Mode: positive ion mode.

{"Spectrum": 1, "ParentMz": 642.4788, "mz": [255.2327, 256.2361, 642.4793, 625.4519, 133.0859, 89.0591, 177.1127], "rel_int": [100, 16, 8, 6, 5, 4, 4], "assignment": ["C16H31O2+", "", "precursor", "C32H65O11+", "C6H13O3+", "C4H9O2+", ""]}
ID: [M+NH4]+ of C32H64O11; probably CCCCCCCCCCCCCC(=O)OCCOCCOCCOCCOCCOCCOCCOCCOCCO or a near isomer. Likely class: Fatty Acyls. tR 5.2 min.
Candidates for C32H64O11 [M+NH4]+, with the chance of each: CCCCCCCCCCCCCC(=O)OCCOCCOCCOCCOCCOCCOCCOCCOCCO, p=0.73; not listed, p=0.27

{"Spectrum": 2, "ParentMz": 617.3887, "mz": [617.3867, 559.3799, 117.0920, 175.1318, 407.1898, 560.3832, 363.1626, 255.2343, 89.0584, 275.1088, 133.0860, 177.1129, 233.1790, 115.0756], "rel_int": [100, 6, 3, 3, 3, 2, 2, 2, 2, 1, 1, 1, 1, 1], "assignment": ["precursor", "", "", "C9H19O3+", "", "", "", "", "", "C10H20NaO7+", "C6H13O3+", "C8H17O4+", "", "C6H11O2+"]}
ID: C30H58NaO11+; most likely C30H58O11 as [M+Na]+. No structure assigned. This scan alone may not settle the call. tR 5.2 min.
Candidates for C30H58O11 [M+Na]+, with the chance of each: CCCCCCCCCCCCCC(=O)OCCOCCOCCOCCOCCOCCOCCOCC(=O)O (in silico), p=0.16; not listed, p=0.84

{"Spectrum": 3, "ParentMz": 554.4263, "mz": [255.2324, 256.2355, 133.0859, 537.4000, 89.0589, 554.4268], "rel_int": [100, 18, 4, 4, 3, 3], "assignment": ["C16H31O2+", "", "C6H13O3+", "", "", "precursor"]}
ID: [M+NH4]+ of C28H56O9; probably CCCCCCCCCCCCCC(=O)OCCOCCOCCOCCOCCOCCOCCO or a near isomer. tR 5.2 min.
Candidates for C28H56O9 [M+NH4]+, with the chance of each: CCCCCCCCCCCCCC(=O)OCCOCCOCCOCCOCCOCCOCCO, p=0.74; not listed, p=0.26

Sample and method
Instrument: maXis
Method: RP C18 LC-MS/MS positive, maXis qTOF
Run type: blank
Data set: AMG 500 antibiotics 09222016
